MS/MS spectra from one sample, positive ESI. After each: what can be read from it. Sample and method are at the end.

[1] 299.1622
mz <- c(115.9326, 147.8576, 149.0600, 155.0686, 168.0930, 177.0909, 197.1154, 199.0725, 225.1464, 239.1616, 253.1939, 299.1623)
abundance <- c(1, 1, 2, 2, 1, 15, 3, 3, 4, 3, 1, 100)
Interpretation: Tentative composition C17H24NaO3+. This ion alone may not settle the call. Elutes at 12.4 min.
Peak assignments: 149.0600 = C9H9O2+; 155.0686 = C6H12NaO3+; 177.0909 = C11H13O2+; 197.1154 = C9H18NaO3+; 199.0725 = C11H12NaO2+; 299.1623 = C17H24NaO3+ (precursor)

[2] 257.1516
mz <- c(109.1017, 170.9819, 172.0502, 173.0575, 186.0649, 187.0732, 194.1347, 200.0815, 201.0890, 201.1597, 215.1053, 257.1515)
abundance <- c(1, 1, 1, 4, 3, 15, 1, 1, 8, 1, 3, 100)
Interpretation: Ion C15H22NaO2+, likely [M+Na]+ of C15H22O2; structure open. This ion alone may not settle the call. Elutes at 12.4 min.
Peak assignments: 109.1017 = C8H13+; 173.0575 = C9H10NaO2+; 186.0649 = C10H11NaO2+•; 187.0732 = C10H12NaO2+; 201.0890 = C11H14NaO2+; 215.1053 = C12H16NaO2+; 257.1515 = C15H22NaO2+ (precursor)

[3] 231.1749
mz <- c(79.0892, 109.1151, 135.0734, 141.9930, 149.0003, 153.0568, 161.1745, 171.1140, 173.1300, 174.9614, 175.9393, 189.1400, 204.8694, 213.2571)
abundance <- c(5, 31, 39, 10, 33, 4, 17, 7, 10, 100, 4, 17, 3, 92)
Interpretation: Ion formula C16H23O+; adduct and structure open. This scan alone may not settle the call. Some main peaks are unassigned, so the spectrum may be mixed. Elutes at 12.5 min.

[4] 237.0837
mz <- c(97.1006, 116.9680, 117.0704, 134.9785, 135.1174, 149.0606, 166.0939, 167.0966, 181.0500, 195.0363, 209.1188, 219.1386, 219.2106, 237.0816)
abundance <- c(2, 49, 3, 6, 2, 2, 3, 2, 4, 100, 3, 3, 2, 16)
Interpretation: Probably not a sample metabolite as such: calcium adduct ion, CaC8H21O3S+. Elutes at 12.5 min.

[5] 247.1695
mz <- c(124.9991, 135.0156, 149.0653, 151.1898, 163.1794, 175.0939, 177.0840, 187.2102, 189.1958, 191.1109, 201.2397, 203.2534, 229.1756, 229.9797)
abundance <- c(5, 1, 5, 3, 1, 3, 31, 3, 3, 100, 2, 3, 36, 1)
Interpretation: Ion formula C16H23O2+; adduct and structure open. This scan alone may not settle the call. Some main peaks are unassigned, so the spectrum may be mixed. Elutes at 12.7 min.

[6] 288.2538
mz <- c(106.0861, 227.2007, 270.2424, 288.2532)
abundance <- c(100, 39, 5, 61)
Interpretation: Tentatively Lauryl diethanolamide, CCCCCCCCCCCC(=O)N(CCO)CCO or a related isomer (C16H33NO3, [M+H]+). Likely class: Fatty Acyls. Elutes at 12.7 min.
Peak assignments: 106.0861 = C4H12NO2+; 227.2007 = C14H27O2+; 270.2424 = C16H32NO2+; 288.2532 = C16H34NO3+ (precursor)
Chance of each structure for C16H33NO3 [M+H]+: Lauryl diethanolamide, CCCCCCCCCCCC(=O)N(CCO)CCO, p=0.67; other, p=0.33

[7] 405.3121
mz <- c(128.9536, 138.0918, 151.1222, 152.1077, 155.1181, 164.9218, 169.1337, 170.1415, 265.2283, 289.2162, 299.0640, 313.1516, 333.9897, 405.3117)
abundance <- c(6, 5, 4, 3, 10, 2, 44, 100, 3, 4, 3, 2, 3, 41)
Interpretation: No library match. Formula candidates: C24H41N2O3+ (64% of fragment height). Top candidate: [M+H]+ of C24H40N2O3. If C24H41N2O3+: fragments: 169.1337 C9H17N2O+, 155.1181 C8H15N2O+, 138.0918 C8H12NO+. Elutes at 12.7 min.

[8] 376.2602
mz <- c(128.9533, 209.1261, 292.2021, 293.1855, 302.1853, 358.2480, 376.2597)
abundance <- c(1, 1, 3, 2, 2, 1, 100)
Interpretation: Tentatively CC(C)(C)C(=O)Nc1cc(NC(=O)C(C)(C)C)cc(NC(=O)C(C)(C)C)c1 or a related isomer (C21H33N3O3, [M+H]+). Elutes at 13.0 min.
Peak assignments: 292.2021 = C16H26N3O2+; 293.1855 = C16H25N2O3+; 302.1853 = C17H24N3O2+; 358.2480 = C21H32N3O2+; 376.2597 = C21H34N3O3+ (precursor)
Chance of each structure for C21H33N3O3 [M+H]+: CC(C)(C)C(=O)Nc1cc(NC(=O)C(C)(C)C)cc(NC(=O)C(C)(C)C)c1, p=0.43; other, p=0.57

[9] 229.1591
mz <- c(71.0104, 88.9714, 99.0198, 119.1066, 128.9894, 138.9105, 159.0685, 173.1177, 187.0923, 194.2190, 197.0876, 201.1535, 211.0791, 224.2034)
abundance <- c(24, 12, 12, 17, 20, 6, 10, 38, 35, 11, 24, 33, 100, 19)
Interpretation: Ion formula C16H21O+; adduct and structure open. This scan alone may not settle the call. Some main peaks are unassigned, so the spectrum may be mixed. Elutes at 13.0 min.

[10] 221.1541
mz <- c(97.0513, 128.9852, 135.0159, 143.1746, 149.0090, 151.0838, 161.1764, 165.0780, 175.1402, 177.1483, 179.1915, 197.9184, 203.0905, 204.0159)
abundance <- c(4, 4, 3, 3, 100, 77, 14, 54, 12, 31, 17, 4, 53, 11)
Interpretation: Ion formula C14H21O2+; adduct and structure open. This scan alone may not settle the call. Some main peaks are unassigned, so the spectrum may be mixed. Elutes at 13.1 min.

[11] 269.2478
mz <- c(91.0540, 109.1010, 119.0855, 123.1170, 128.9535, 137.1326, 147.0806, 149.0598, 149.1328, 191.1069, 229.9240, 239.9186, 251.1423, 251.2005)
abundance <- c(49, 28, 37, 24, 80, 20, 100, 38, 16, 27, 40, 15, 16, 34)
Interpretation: Ion C17H33O2+, likely [M+H]+ of C17H32O2; structure open. Elutes at 13.2 min.

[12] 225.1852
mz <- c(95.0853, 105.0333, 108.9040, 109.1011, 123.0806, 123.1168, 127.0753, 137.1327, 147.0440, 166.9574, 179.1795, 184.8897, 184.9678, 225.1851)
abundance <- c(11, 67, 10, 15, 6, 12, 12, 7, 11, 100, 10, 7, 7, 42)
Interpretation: Ion C14H25O2+, likely [M+H]+ of C14H24O2; structure open. Elutes at 13.3 min.

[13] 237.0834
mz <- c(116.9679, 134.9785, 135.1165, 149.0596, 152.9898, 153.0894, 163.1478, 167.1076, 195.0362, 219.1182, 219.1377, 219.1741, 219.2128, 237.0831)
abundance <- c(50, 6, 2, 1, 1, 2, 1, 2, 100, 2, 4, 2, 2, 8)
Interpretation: Probably not a sample metabolite as such: calcium adduct ion, CaC8H21O3S+. Elutes at 13.5 min.

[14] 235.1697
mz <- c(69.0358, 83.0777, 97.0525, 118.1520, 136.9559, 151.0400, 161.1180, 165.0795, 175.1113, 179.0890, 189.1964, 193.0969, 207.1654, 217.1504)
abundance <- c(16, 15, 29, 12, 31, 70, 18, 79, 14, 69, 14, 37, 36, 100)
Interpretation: Ion formula C15H23O2+; adduct and structure open. This scan alone may not settle the call. Some main peaks are unassigned, so the spectrum may be mixed. Elutes at 13.6 min.

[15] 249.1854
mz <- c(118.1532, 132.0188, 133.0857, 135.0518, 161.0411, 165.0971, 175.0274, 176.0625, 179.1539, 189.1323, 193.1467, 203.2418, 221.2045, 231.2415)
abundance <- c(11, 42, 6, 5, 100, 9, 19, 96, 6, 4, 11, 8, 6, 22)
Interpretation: Ion formula C16H25O2+; adduct and structure open. This scan alone may not settle the call. Some main peaks are unassigned, so the spectrum may be mixed. Elutes at 13.8 min.

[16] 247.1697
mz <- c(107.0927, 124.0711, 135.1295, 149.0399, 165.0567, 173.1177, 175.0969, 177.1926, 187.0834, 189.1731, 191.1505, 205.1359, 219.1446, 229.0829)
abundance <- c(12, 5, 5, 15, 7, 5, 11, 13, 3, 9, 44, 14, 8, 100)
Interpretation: Ion formula C16H23O2+; adduct and structure open. This scan alone may not settle the call. Some main peaks are unassigned, so the spectrum may be mixed. Elutes at 13.8 min.

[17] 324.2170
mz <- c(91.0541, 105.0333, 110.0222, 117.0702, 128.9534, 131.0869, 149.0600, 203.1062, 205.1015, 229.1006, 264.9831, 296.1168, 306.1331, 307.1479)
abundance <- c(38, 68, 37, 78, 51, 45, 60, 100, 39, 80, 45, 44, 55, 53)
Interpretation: Tentative composition C18H30NO4+. Elutes at 13.9 min.

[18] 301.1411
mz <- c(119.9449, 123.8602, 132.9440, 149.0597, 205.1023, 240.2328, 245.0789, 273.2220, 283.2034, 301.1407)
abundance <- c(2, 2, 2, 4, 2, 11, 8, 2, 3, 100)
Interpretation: Ion formula C16H22NaO4+; adduct and structure open. This scan alone may not settle the call. Elutes at 14.0 min.

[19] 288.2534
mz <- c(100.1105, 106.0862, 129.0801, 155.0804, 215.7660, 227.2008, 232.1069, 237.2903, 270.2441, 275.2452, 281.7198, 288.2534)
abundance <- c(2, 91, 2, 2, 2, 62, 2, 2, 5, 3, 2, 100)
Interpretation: Likely Lauryl diethanolamide, CCCCCCCCCCCC(=O)N(CCO)CCO or a close isomer (C16H33NO3, [M+H]+). Elutes at 14.0 min.
Peak assignments: 106.0862 = C4H12NO2+; 227.2008 = C14H27O2+; 270.2441 = C16H32NO2+; 288.2534 = C16H34NO3+ (precursor)
Chance of each structure for C16H33NO3 [M+H]+: Lauryl diethanolamide, CCCCCCCCCCCC(=O)N(CCO)CCO, p=0.43; other, p=0.57

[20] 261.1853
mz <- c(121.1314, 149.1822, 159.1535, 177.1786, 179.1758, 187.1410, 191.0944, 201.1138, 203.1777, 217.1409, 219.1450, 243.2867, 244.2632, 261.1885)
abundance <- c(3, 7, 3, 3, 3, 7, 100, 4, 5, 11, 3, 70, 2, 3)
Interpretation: Ion formula C17H25O2+; adduct and structure open. This scan alone may not settle the call. Some main peaks are unassigned, so the spectrum may be mixed. Elutes at 14.3 min.

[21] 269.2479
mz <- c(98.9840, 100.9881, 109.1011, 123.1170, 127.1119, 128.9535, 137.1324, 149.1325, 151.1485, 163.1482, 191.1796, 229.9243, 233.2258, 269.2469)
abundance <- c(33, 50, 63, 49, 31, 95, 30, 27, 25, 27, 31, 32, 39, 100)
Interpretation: Ion C17H33O2+, likely [M+H]+ of C17H32O2; structure open. Elutes at 14.3 min.
Peak assignments: 109.1011 = C8H13+; 123.1170 = C9H15+; 127.1119 = C8H15O+; 137.1324 = C10H17+; 151.1485 = C11H19+; 191.1796 = C14H23+; 233.2258 = C17H29+; 269.2469 = C17H33O2+ (precursor)

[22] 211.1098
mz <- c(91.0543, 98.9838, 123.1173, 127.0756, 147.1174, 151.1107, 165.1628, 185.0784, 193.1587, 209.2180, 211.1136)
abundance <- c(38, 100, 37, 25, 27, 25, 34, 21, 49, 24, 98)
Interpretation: Ion C8H20O4P+, likely [M+H]+ of C8H19O4P; structure open. Elutes at 14.3 min.

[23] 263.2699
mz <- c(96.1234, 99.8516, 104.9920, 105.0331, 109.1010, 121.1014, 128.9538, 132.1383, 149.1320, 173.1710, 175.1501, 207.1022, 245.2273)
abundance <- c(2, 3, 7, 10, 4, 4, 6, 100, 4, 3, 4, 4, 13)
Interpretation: Tentative composition C14H35N2O2+. Elutes at 14.4 min.
Peak assignments: 132.1383 = C7H18NO+

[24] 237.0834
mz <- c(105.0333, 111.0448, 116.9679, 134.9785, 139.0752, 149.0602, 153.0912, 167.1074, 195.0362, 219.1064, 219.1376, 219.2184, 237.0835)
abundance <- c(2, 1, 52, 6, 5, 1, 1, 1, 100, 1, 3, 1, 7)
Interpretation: Probably not a sample metabolite as such: calcium adduct ion, CaC8H21O3S+. Elutes at 14.5 min.

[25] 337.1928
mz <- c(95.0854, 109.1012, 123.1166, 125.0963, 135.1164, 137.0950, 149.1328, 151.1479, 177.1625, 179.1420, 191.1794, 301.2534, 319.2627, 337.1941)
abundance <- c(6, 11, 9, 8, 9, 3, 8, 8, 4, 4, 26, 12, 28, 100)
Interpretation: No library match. No formula scored well. Fragments with one fitting formula: 151.1479 C11H19+, 149.1328 C11H17+, 135.1164 C10H15+, 125.0963 C8H13O+, 123.1166 C9H15+, 109.1012 C8H13+, 95.0854 C7H11+. Elutes at 14.5 min.

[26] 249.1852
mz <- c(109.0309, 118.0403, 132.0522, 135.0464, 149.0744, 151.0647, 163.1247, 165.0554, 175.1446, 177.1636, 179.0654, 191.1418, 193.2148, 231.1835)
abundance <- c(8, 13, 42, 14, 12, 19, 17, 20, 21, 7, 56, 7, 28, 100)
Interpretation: Ion formula C16H25O2+; adduct and structure open. This scan alone may not settle the call. Some main peaks are unassigned, so the spectrum may be mixed. Elutes at 14.8 min.

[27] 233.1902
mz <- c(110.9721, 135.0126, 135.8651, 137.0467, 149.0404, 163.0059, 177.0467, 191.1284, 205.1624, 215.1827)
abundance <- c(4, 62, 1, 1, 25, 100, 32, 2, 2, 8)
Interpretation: Ion formula C16H25O+; adduct and structure open. This scan alone may not settle the call. Some main peaks are unassigned, so the spectrum may be mixed. Elutes at 14.9 min.

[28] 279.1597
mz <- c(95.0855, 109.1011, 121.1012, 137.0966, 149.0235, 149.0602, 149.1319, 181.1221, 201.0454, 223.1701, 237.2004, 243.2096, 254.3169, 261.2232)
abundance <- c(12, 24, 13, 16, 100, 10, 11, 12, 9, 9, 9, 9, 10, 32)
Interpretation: Ion C16H23O4+, likely [M+H]+ of C16H22O4; structure open. Elutes at 15.1 min.
Peak assignments: 95.0855 = C7H11+; 109.1011 = C8H13+; 121.1012 = C9H13+; 137.0966 = C9H13O+; 149.0235 = C8H5O3+; 149.0602 = C9H9O2+; 149.1319 = C11H17+; 181.1221 = C11H17O2+; 223.1701 = C14H23O2+
Chance of each structure for C16H22O4 [M+H]+: Dibutyl phthalate, CCCCOC(=O)c1ccccc1C(=O)OCCCC, p=0.19; Diisobutyl phthalate, CC(C)COC(=O)c1ccccc1C(=O)OCC(C)C, p=0.03; other, p=0.78

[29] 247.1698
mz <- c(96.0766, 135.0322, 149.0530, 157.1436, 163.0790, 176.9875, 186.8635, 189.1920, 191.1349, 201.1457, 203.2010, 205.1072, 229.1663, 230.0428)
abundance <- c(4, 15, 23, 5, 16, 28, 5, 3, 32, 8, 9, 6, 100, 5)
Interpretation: Ion formula C16H23O2+; adduct and structure open. This scan alone may not settle the call. Some main peaks are unassigned, so the spectrum may be mixed. Elutes at 15.1 min.

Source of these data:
Source: Homo sapiens
Instrument: LTQ Orbitrap Velos
Sample metadata: treatment: mock infection (no virus); material: primary lung fibroblasts; method: lipidomics LC-MS/MS, positive mode, HSS T3, LTQ Orbitrap Velos; time: 12 h
Title: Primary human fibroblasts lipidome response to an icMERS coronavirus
